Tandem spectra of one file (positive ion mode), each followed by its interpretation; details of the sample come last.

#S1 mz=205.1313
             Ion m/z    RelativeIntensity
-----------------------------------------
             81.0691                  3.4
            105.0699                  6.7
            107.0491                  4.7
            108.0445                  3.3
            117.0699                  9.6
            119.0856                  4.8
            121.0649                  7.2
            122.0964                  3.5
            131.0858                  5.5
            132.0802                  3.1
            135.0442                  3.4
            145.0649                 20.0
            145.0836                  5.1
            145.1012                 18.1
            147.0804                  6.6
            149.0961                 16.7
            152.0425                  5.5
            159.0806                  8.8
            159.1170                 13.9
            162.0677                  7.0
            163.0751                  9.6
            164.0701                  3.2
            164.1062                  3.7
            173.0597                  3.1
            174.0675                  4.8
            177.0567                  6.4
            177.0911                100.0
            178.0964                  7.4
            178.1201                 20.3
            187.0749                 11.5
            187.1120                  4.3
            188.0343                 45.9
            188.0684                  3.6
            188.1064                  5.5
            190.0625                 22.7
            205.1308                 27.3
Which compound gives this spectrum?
Best ion formula, uncertain: C10H18N2NaO+. A better scan would help confirm this. It comes off at 3.6 min.

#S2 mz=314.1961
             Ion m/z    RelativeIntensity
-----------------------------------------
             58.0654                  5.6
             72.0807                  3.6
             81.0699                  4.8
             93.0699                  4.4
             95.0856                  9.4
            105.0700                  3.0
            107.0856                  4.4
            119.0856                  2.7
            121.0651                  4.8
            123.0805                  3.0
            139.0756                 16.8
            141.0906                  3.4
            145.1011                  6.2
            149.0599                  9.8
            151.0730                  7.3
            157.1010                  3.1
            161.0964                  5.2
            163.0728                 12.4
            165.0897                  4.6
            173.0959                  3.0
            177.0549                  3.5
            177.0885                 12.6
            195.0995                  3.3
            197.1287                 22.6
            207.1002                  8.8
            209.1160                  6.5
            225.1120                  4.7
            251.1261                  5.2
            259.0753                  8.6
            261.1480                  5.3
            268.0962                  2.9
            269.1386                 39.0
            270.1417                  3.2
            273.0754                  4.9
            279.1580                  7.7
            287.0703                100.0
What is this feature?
Composition C16H28NO5+; not identified further. A better scan would help confirm this. Much of the strong signal is not assigned to this ion. It comes off at 3.7 min.

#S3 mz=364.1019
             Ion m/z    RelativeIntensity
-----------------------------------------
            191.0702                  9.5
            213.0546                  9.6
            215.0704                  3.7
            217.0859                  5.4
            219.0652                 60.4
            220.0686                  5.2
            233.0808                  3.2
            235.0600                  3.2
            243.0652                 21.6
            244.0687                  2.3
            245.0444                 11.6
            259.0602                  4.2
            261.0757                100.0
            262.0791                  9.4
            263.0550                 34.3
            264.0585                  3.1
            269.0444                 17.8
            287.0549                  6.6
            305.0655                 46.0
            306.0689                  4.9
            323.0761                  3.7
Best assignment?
Best ion formula, uncertain: C17H18NO8+. Estimated probability 0.77. It comes off at 3.5 min.
Peak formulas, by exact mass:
- m/z 191.0702 C11H11O3+
- m/z 213.0546 C13H9O3+
- m/z 217.0859 C13H13O3+
- m/z 219.0652 C12H11O4+
- m/z 243.0652 C14H11O4+
- m/z 245.0444 C13H9O5+
- m/z 259.0602 C14H11O5+
- m/z 261.0757 C14H13O5+
- m/z 263.0550 C13H11O6+
- m/z 269.0444 C15H9O5+ (loss of C2H9NO3)
- m/z 287.0549 C15H11O6+ (loss of C2H7NO2)
- m/z 305.0655 C15H13O7+ (loss of C2H5NO)

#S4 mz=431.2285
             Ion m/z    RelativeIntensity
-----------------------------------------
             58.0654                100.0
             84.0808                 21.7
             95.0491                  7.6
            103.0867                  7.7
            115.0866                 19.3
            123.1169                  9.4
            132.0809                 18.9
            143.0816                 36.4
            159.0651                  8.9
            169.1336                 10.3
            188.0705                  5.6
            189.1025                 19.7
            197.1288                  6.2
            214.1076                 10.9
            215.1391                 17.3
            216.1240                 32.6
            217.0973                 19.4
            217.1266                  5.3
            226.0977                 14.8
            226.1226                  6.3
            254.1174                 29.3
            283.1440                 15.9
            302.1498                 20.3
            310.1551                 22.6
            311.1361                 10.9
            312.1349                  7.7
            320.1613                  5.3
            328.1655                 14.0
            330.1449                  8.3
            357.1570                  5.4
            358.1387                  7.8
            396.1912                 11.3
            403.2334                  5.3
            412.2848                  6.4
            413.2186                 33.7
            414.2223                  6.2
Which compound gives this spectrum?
Best ion formula, uncertain: C22H31N4O5+. Estimated probability 0.56. It comes off at 3.5 min.
Peak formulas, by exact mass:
- m/z 58.0654 C3H8N+
- m/z 84.0808 C5H10N+
- m/z 95.0491 C6H7O+
- m/z 103.0867 C4H11N2O+
- m/z 115.0866 C5H11N2O+
- m/z 123.1169 C9H15+
- m/z 132.0809 C9H10N+
- m/z 143.0816 C6H11N2O2+
- m/z 159.0651 C7H11O4+
- m/z 169.1336 C9H17N2O+
- m/z 188.0705 C11H10NO2+
- m/z 189.1025 C11H13N2O+
- m/z 197.1288 C10H17N2O2+
- m/z 214.1076 C10H16NO4+
- m/z 215.1391 C10H19N2O3+
- m/z 216.1240 C10H18NO4+
- m/z 217.0973 C12H13N2O2+
- m/z 226.0977 C13H12N3O+
- m/z 226.1226 C15H16NO+
- m/z 254.1174 C16H16NO2+
- m/z 283.1440 C17H19N2O2+
- m/z 302.1498 C16H20N3O3+
- m/z 310.1551 C18H20N3O2+
- m/z 311.1361 C13H19N4O5+
- m/z 312.1349 C17H18N3O3+
- m/z 320.1613 C16H22N3O4+
- m/z 328.1655 C18H22N3O3+
- m/z 330.1449 C17H20N3O4+
- m/z 358.1387 C18H20N3O5+ (loss of C4H11N)
- m/z 396.1912 C22H26N3O4+ (loss of H2O + NH3)
- m/z 403.2334 C21H31N4O4+ (loss of CO)
- m/z 413.2186 C22H29N4O4+ (loss of H2O)

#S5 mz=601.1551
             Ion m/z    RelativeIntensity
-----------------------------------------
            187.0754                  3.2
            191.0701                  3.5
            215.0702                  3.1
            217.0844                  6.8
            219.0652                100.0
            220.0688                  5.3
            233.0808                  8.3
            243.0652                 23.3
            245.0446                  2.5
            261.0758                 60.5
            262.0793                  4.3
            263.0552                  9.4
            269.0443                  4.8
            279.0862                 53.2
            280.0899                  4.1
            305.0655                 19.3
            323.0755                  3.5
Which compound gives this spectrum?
Best ion formula, uncertain: C29H29O14+. Estimated probability 0.80. It comes off at 3.5 min.
Peak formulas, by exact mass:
- m/z 219.0652 C12H11O4+
- m/z 233.0808 C13H13O4+
- m/z 243.0652 C14H11O4+
- m/z 261.0758 C14H13O5+
- m/z 263.0552 C13H11O6+
- m/z 269.0443 C15H9O5+
- m/z 279.0862 C14H15O6+
- m/z 305.0655 C15H13O7+

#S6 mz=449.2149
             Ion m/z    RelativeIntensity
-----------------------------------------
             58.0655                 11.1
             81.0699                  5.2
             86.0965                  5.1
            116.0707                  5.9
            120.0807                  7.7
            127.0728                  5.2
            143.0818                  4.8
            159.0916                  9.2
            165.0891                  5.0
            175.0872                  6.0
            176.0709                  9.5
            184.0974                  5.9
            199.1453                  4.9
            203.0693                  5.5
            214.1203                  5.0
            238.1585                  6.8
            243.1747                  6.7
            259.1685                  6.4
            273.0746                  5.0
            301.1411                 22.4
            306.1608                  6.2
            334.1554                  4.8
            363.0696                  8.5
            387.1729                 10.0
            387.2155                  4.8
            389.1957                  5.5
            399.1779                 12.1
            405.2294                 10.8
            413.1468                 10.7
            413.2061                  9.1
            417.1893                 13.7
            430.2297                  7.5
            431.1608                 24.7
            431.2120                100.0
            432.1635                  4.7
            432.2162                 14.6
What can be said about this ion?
Precursor loses CH4O to 417.1893. Fragments with one fitting formula: 159.0916 C10H11N2+, 120.0807 C8H10N+, 116.0707 C5H10NO2+, 86.0965 C5H12N+, 81.0699 C6H9+, 58.0655 C3H8N+. It comes off at 3.7 min.

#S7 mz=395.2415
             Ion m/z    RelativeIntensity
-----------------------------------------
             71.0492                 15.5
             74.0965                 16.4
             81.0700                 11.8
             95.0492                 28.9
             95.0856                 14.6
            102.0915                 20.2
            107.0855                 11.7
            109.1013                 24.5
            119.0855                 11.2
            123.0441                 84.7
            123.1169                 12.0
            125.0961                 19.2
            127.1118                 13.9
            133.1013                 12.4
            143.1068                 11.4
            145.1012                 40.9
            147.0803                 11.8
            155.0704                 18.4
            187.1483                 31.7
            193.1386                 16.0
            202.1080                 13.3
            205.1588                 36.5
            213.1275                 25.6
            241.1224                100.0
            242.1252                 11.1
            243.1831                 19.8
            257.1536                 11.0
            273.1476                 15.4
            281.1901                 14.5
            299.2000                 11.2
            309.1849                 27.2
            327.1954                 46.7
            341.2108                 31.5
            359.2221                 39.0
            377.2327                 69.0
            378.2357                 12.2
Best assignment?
Likely formula C22H34O6 ([M+H]+, ion C22H35O6+). Class: Prenol lipids. Estimated probability 0.92. It comes off at 3.6 min.
Peak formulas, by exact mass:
- m/z 71.0492 C4H7O+
- m/z 81.0700 C6H9+
- m/z 95.0492 C6H7O+
- m/z 95.0856 C7H11+
- m/z 107.0855 C8H11+
- m/z 109.1013 C8H13+
- m/z 119.0855 C9H11+
- m/z 123.0441 C7H7O2+
- m/z 123.1169 C9H15+
- m/z 125.0961 C8H13O+
- m/z 127.1118 C8H15O+
- m/z 133.1013 C10H13+
- m/z 143.1068 C8H15O2+
- m/z 145.1012 C11H13+
- m/z 147.0803 C10H11O+
- m/z 155.0704 C8H11O3+
- m/z 187.1483 C14H19+
- m/z 205.1588 C14H21O+
- m/z 213.1275 C15H17O+
- m/z 281.1901 C20H25O+
- m/z 299.2000 C20H27O2+ (loss of C2H8O4)
- m/z 309.1849 C21H25O2+ (loss of CH10O4)
- m/z 327.1954 C21H27O3+ (loss of CH8O3)
- m/z 341.2108 C22H29O3+ (loss of 3 H2O)
- m/z 359.2221 C22H31O4+ (loss of 2 H2O)
- m/z 377.2327 C22H33O5+ (loss of H2O)

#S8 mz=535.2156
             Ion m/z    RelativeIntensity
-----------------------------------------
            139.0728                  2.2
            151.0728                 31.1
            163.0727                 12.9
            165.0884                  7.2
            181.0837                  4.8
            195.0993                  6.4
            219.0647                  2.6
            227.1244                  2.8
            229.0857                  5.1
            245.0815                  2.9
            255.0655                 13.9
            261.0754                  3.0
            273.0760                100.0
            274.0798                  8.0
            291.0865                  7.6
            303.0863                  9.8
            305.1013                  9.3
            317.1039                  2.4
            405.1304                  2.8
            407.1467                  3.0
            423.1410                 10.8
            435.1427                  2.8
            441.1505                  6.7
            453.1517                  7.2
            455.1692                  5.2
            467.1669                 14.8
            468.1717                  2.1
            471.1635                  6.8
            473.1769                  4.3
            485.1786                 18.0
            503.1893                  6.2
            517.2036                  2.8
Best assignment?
Candidate ion formulas, none certain: C25H36NaO11+ (92% of fragment height). It comes off at 3.6 min.

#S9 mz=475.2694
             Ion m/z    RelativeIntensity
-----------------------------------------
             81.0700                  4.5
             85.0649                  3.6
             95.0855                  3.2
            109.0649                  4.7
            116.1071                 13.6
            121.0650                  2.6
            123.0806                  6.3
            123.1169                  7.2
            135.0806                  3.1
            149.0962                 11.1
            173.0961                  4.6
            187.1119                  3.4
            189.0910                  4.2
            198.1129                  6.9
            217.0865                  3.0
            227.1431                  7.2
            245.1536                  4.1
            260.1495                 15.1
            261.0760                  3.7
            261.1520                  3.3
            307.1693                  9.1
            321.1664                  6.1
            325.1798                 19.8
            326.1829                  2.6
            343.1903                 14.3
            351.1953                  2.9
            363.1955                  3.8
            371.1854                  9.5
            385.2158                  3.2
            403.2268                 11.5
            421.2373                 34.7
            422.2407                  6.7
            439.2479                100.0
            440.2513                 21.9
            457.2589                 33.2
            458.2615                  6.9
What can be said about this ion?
Best ion formula, uncertain: C27H39O7+. Estimated probability 0.89. It comes off at 3.6 min.
Peak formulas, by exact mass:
- m/z 81.0700 C6H9+
- m/z 109.0649 C7H9O+
- m/z 123.0806 C8H11O+
- m/z 123.1169 C9H15+
- m/z 149.0962 C10H13O+
- m/z 173.0961 C12H13O+
- m/z 189.0910 C12H13O2+
- m/z 227.1431 C16H19O+
- m/z 245.1536 C16H21O2+
- m/z 325.1798 C21H25O3+
- m/z 343.1903 C21H27O4+
- m/z 371.1854 C22H27O5+
- m/z 403.2268 C27H31O3+ (loss of H8O4)
- m/z 421.2373 C27H33O4+ (loss of 3 H2O)
- m/z 439.2479 C27H35O5+ (loss of 2 H2O)
- m/z 457.2589 C27H37O6+ (loss of H2O)

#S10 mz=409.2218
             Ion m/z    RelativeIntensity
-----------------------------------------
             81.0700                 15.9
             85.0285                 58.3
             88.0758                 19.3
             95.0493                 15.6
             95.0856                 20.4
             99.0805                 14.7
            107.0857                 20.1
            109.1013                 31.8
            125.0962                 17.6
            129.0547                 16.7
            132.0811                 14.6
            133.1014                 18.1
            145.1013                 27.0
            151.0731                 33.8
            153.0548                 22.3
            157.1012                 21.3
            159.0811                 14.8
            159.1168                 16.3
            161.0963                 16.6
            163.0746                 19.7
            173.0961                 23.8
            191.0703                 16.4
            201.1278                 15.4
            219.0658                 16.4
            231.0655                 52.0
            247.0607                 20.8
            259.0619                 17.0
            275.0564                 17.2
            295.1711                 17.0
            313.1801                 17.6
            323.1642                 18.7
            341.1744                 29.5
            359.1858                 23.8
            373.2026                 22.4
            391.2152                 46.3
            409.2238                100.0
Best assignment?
Best ion formula, uncertain: C22H33O7+. Estimated probability 0.83. It comes off at 3.6 min.
Peak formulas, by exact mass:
- m/z 81.0700 C6H9+
- m/z 85.0285 C4H5O2+
- m/z 95.0493 C6H7O+
- m/z 95.0856 C7H11+
- m/z 99.0805 C6H11O+
- m/z 107.0857 C8H11+
- m/z 109.1013 C8H13+
- m/z 125.0962 C8H13O+
- m/z 129.0547 C6H9O3+
- m/z 133.1014 C10H13+
- m/z 145.1013 C11H13+
- m/z 153.0548 C8H9O3+
- m/z 157.1012 C12H13+
- m/z 159.0811 C11H11O+
- m/z 159.1168 C12H15+
- m/z 161.0963 C11H13O+
- m/z 163.0746 C10H11O2+
- m/z 173.0961 C12H13O+
- m/z 191.0703 C11H11O3+
- m/z 201.1278 C14H17O+
- m/z 219.0658 C12H11O4+
- m/z 313.1801 C20H25O3+ (loss of C2H8O4)
- m/z 323.1642 C21H23O3+ (loss of CH10O4)
- m/z 341.1744 C21H25O4+ (loss of CH8O3)
- m/z 359.1858 C21H27O5+ (loss of CH6O2)
- m/z 409.2238 C22H33O7+ precursor
Structure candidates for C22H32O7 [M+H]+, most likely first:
- CC(=O)OC1C(O)C2C(C)C3=CC(=O)OC3(O)CC2C2(C)CCCC(C)(CO)C12, p=0.10
- none of these, p=0.90

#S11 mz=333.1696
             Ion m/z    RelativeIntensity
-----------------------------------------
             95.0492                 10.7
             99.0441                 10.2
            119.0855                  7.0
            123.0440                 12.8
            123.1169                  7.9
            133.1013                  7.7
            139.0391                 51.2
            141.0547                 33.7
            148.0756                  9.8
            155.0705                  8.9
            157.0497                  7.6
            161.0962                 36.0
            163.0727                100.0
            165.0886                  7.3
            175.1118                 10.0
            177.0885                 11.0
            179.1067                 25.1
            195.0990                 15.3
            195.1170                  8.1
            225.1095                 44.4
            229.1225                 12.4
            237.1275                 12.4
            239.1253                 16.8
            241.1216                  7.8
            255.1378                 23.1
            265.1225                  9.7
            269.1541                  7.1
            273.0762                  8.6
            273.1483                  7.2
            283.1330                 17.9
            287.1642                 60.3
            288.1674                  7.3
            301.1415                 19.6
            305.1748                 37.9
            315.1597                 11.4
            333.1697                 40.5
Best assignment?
Composition C19H25O5+; not identified further. Estimated probability 0.99. It comes off at 3.6 min.
Peak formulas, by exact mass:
- m/z 95.0492 C6H7O+
- m/z 99.0441 C5H7O2+
- m/z 119.0855 C9H11+
- m/z 123.0440 C7H7O2+
- m/z 123.1169 C9H15+
- m/z 133.1013 C10H13+
- m/z 139.0391 C7H7O3+
- m/z 141.0547 C7H9O3+
- m/z 155.0705 C8H11O3+
- m/z 157.0497 C7H9O4+
- m/z 161.0962 C11H13O+
- m/z 175.1118 C12H15O+
- m/z 179.1067 C11H15O2+
- m/z 195.1170 C15H15+
- m/z 229.1225 C15H17O2+
- m/z 237.1275 C17H17O+ (loss of C2H8O4)
- m/z 241.1216 C16H17O2+ (loss of C3H8O3)
- m/z 255.1378 C17H19O2+ (loss of C2H6O3)
- m/z 265.1225 C18H17O2+ (loss of CH8O3)
- m/z 269.1541 C18H21O2+ (loss of CH2O2 + H2O)
- m/z 273.1483 C17H21O3+ (loss of C2H4O2)
- m/z 283.1330 C18H19O3+ (loss of CH6O2)
- m/z 287.1642 C18H23O3+ (loss of CH2O2)
- m/z 305.1748 C18H25O4+ (loss of CO)
- m/z 315.1597 C19H23O4+ (loss of H2O)
- m/z 333.1697 C19H25O5+ precursor

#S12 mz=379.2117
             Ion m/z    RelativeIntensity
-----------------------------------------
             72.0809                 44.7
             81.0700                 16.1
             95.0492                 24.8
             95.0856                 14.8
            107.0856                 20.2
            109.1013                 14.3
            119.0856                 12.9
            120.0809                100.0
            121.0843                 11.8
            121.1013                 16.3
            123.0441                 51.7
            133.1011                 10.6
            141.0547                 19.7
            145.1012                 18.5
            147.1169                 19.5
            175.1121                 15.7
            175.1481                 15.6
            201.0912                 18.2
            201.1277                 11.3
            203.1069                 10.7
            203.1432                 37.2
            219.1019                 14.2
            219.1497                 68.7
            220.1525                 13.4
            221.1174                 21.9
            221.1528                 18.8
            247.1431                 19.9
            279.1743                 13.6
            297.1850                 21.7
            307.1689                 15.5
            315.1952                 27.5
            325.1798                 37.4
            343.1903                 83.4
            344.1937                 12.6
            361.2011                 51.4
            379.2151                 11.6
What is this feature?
Precursor loses H2O to 361.2011, 2 H2O to 343.1903, 3 H2O to 325.1798, CH2O2 + H2O to 315.1952. Fragments with one fitting formula: 147.1169 C11H15+, 145.1012 C11H13+, 141.0547 C7H9O3+, 133.1011 C10H13+, 123.0441 C7H7O2+, 120.0809 C8H10N+, 119.0856 C9H11+, 109.1013 C8H13+, 107.0856 C8H11+, 95.0856 C7H11+, 95.0492 C6H7O+, 81.0700 C6H9+, 72.0809 C4H10N+. Possible markers: 120.0809 (phenylalanine immonium). It comes off at 3.5 min.

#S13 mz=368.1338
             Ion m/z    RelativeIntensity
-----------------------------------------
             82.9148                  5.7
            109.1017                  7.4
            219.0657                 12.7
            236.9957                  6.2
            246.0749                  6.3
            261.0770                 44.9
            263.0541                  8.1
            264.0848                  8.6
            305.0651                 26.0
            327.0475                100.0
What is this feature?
Composition C17H22NO8+; not identified further. A better scan would help confirm this. Much of the strong signal is not assigned to this ion. It comes off at 3.5 min.

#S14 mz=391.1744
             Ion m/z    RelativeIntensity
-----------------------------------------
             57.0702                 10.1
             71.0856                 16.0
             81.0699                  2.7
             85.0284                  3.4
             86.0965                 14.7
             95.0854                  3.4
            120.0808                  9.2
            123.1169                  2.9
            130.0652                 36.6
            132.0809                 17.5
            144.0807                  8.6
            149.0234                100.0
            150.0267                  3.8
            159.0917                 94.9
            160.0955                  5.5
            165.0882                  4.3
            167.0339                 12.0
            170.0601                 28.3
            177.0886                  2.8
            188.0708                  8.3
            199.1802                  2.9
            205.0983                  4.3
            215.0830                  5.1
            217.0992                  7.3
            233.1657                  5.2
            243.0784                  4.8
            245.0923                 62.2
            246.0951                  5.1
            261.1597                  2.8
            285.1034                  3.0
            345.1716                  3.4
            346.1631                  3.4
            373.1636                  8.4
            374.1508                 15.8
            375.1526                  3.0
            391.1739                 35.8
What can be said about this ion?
[M+H]+ of C22H22N4O3; probably H-trp-trp-oh, NC(Cc1c[nH]c2ccccc12)C(=O)NC(Cc1c[nH]c2ccccc12)C(=O)O or a near isomer. Class: Carboxylic acids and derivatives. Estimated probability 0.86. It comes off at 3.6 min.
Peak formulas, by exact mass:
- m/z 57.0702 C4H9+
- m/z 71.0856 C5H11+
- m/z 86.0965 C5H12N+
- m/z 120.0808 C8H10N+
- m/z 130.0652 C9H8N+
- m/z 132.0809 C9H10N+
- m/z 144.0807 C10H10N+
- m/z 149.0234 C8H5O3+
- m/z 159.0917 C10H11N2+
- m/z 170.0601 C11H8NO+
- m/z 188.0708 C11H10NO2+
- m/z 245.0923 C13H13N2O3+
- m/z 374.1508 C22H20N3O3+ (loss of NH3)
- m/z 391.1739 C22H23N4O3+ precursor
Structure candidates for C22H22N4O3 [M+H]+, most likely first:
- H-trp-trp-oh, NC(Cc1c[nH]c2ccccc12)C(=O)NC(Cc1c[nH]c2ccccc12)C(=O)O, p=0.86
- none of these, p=0.14

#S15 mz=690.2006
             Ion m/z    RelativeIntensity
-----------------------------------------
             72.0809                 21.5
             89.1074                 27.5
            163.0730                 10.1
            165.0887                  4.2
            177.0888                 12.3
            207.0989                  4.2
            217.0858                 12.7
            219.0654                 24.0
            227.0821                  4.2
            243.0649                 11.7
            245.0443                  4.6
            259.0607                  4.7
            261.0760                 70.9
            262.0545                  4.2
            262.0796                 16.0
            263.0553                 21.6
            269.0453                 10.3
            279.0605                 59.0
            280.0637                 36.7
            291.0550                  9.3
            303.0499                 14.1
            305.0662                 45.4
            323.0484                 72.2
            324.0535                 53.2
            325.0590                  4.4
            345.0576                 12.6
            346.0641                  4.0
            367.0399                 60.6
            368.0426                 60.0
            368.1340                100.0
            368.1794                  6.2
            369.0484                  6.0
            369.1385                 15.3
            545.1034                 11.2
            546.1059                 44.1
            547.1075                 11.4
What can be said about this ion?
Fragments with one fitting formula: 89.1074 C4H13N2+, 72.0809 C4H10N+. It comes off at 3.6 min.

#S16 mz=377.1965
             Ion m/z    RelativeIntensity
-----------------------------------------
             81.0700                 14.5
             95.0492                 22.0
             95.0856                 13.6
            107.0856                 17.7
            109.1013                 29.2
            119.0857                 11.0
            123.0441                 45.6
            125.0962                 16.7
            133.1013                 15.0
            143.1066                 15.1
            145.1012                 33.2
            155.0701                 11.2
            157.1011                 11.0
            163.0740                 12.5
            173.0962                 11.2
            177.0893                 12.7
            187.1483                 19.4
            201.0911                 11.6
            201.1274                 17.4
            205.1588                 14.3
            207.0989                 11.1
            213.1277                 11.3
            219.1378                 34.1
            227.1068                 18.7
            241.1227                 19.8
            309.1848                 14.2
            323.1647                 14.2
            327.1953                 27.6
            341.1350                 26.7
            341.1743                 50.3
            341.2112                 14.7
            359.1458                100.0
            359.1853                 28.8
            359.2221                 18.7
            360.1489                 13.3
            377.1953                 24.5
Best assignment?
Likely formula C21H28O6 ([M+H]+, ion C21H29O6+). Estimated probability 0.81. It comes off at 3.6 min.
Peak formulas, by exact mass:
- m/z 81.0700 C6H9+
- m/z 95.0492 C6H7O+
- m/z 95.0856 C7H11+
- m/z 107.0856 C8H11+
- m/z 109.1013 C8H13+
- m/z 119.0857 C9H11+
- m/z 123.0441 C7H7O2+
- m/z 125.0962 C8H13O+
- m/z 133.1013 C10H13+
- m/z 143.1066 C8H15O2+
- m/z 145.1012 C11H13+
- m/z 155.0701 C8H11O3+
- m/z 157.1011 C12H13+
- m/z 173.0962 C12H13O+
- m/z 187.1483 C14H19+
- m/z 201.0911 C13H13O2+
- m/z 201.1274 C14H17O+
- m/z 205.1588 C14H21O+
- m/z 213.1277 C15H17O+
- m/z 219.1378 C14H19O2+
- m/z 227.1068 C15H15O2+
- m/z 241.1227 C16H17O2+
- m/z 323.1647 C21H23O3+ (loss of 3 H2O)
- m/z 341.1743 C21H25O4+ (loss of 2 H2O)
- m/z 359.1853 C21H27O5+ (loss of H2O)
- m/z 377.1953 C21H29O6+ precursor

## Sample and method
Organism or sample type: Alternaria
MS platform: Q Exactive
Preparation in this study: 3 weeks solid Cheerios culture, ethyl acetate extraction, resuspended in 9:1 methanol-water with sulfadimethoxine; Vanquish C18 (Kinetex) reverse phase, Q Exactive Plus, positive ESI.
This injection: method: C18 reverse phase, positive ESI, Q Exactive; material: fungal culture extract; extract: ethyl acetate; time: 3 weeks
Data set: Chemical and Genetic Fungal Diversity
Repository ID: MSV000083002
